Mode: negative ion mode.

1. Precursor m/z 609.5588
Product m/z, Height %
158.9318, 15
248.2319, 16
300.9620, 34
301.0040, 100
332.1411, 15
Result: Tentative composition C37H73N2O4-. This scan alone may not settle the call. Much of the strong signal is not assigned to this ion. tR 11.1 min. Energy setting: 40.

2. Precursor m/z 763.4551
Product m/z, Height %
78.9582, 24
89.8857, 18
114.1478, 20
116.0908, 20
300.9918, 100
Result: Tentative composition C42H68O10P-. tR 11.1 min. Energy setting: 40.

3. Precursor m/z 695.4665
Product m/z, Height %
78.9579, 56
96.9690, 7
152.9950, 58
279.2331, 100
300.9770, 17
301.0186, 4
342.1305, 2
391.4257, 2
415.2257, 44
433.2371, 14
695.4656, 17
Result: Ion formula C39H68O8P-; adduct and structure open. This scan alone may not settle the call. tR 11.2 min. Energy setting: 40.

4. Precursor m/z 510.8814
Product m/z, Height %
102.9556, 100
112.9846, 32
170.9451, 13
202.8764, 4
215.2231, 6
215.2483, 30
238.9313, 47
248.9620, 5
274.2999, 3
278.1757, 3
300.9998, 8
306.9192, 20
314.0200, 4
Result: Likely inorganic or metal-containing ion. Estimated probability 0.80. tR 11.2 min. Energy setting: 40.

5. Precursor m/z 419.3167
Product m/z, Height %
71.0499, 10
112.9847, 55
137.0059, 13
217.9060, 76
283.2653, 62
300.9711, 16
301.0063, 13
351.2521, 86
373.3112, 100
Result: Tentative composition C26H43O4-. tR 11.2 min. Energy setting: 40.

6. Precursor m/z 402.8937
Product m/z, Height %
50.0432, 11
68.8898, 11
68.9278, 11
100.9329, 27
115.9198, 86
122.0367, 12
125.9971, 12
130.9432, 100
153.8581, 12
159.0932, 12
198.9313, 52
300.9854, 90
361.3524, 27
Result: Likely inorganic or metal-containing ion. Estimated probability 0.80. The spectrum may be mixed. tR 11.2 min. Energy setting: 40.

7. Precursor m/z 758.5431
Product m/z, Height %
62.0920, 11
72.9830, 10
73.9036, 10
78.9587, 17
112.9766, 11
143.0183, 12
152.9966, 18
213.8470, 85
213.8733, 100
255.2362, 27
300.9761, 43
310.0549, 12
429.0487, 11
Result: Tentative composition C41H76NO11-. This scan alone may not settle the call. Much of the strong signal is not assigned to this ion. The spectrum may be mixed. tR 11.2 min. Energy setting: 40.

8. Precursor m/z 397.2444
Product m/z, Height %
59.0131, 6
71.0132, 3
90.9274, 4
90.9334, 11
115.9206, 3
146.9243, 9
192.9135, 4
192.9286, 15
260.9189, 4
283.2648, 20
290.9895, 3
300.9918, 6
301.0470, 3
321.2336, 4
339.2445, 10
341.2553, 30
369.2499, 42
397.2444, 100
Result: No annotation. The spectrum may be mixed. tR 11.2 min. Energy setting: 40.

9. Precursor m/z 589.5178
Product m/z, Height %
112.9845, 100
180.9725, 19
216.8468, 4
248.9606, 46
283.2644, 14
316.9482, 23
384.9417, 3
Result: Likely inorganic or metal-containing ion. Estimated probability 0.80. The spectrum may be mixed. tR 11.2 min. Energy setting: 40.

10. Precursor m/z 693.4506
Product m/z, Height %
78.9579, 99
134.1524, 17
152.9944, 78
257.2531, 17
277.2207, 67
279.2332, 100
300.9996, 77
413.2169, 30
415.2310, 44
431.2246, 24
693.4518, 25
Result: Tentative composition C39H66O8P-. tR 11.3 min. Energy setting: 40.

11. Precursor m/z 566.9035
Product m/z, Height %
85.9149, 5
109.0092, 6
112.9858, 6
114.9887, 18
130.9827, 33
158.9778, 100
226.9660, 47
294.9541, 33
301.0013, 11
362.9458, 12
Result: Likely inorganic or metal-containing ion. Estimated probability 0.80. tR 11.3 min. Energy setting: 40.

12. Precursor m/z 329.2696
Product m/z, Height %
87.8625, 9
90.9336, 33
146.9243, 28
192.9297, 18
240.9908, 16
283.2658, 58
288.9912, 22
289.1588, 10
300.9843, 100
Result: Tentative composition C19H37O4-. Much of the strong signal is not assigned to this ion. tR 11.3 min. Energy setting: 40.

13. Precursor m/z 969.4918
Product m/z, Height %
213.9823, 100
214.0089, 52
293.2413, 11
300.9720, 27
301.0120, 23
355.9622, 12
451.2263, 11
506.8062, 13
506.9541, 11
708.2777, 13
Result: Tentative composition C47H77F3O15P-. This ion alone may not settle the call. Estimated probability 0.67. tR 11.3 min. Energy setting: 40.
Peak formulas, by exact mass: 213.9823 C8H4FO4P-•; 300.9720 C8H5F3O7P-

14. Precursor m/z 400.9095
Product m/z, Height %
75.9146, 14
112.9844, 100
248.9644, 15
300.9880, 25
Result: Likely inorganic or metal-containing ion. Estimated probability 0.65. tR 11.3 min. Energy setting: 40.

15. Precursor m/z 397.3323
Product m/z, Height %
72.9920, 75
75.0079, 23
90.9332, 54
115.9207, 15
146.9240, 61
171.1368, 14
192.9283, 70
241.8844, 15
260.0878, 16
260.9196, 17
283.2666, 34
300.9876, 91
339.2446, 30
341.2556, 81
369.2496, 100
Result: Not annotated. The spectrum may be mixed. tR 11.3 min. Energy setting: 40.

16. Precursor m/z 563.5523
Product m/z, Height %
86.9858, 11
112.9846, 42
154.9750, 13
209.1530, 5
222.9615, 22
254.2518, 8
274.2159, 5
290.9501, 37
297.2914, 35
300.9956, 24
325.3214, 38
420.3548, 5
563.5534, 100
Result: Likely inorganic or metal-containing ion. Estimated probability 0.80. The spectrum may be mixed. tR 11.3 min. Energy setting: 40.

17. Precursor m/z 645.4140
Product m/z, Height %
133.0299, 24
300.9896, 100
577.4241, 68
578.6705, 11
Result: Tentative composition C39H58NaO6-. This ion alone may not settle the call. Much of the strong signal is not assigned to this ion. tR 11.3 min. Energy setting: 40.

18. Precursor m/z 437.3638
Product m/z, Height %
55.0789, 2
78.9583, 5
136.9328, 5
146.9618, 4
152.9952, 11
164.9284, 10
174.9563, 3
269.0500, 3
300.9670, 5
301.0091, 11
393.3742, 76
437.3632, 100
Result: C27H49O4-; most likely C27H50O4 as [M-H]-. No structure assigned. tR 11.3 min. Energy setting: 40.

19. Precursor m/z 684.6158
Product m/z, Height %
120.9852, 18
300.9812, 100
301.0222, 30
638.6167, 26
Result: Tentative composition C41H82NO6-. Much of the strong signal is not assigned to this ion. tR 11.4 min. Energy setting: 40.

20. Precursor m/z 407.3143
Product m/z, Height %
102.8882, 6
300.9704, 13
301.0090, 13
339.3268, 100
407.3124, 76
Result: Tentative composition C23H44NaO4-. This ion alone may not settle the call. tR 11.4 min. Energy setting: 40.

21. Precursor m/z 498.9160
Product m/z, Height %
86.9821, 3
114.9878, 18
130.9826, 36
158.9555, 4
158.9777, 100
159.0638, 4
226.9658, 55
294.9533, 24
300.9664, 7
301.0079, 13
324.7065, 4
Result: Likely inorganic or metal-containing ion. Estimated probability 0.80. tR 11.4 min. Energy setting: 40.

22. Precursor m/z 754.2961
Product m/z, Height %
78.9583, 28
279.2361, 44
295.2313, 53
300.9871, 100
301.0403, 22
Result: Formula candidates: C32H54NO15P2- 0.39. The spectrum may be mixed. tR 11.4 min. Energy setting: 40.

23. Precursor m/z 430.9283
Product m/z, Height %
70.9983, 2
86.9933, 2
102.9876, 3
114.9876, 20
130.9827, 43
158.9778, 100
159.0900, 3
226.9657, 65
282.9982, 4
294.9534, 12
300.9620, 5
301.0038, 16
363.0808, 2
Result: Likely inorganic or metal-containing ion. Estimated probability 0.80. tR 11.4 min. Energy setting: 40.

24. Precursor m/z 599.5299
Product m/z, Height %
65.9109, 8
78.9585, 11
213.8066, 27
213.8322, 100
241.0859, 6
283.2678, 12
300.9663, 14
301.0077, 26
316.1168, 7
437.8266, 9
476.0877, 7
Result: Likely inorganic or metal-containing ion. Estimated probability 0.65. tR 11.4 min. Energy setting: 40.

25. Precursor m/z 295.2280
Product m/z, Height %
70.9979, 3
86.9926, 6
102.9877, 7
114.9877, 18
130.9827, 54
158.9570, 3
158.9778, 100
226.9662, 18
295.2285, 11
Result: Tentative composition C18H31O3-. Much of the strong signal is not assigned to this ion. The spectrum may be mixed. tR 11.4 min. Energy setting: 40.

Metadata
Species: Triticum aestivum
Instrument: Thermo Q Exactive HF-X Orbitrap
Run details: method: negative polarity, C18; strain: Zhengmai 7698; material: grain; extract: 80% methanol; chromatography: Reversed phase; Thermo Hypersil GOLD C18 (100 x 2.1mm, 1.9um); cultivar: ZM7698
Data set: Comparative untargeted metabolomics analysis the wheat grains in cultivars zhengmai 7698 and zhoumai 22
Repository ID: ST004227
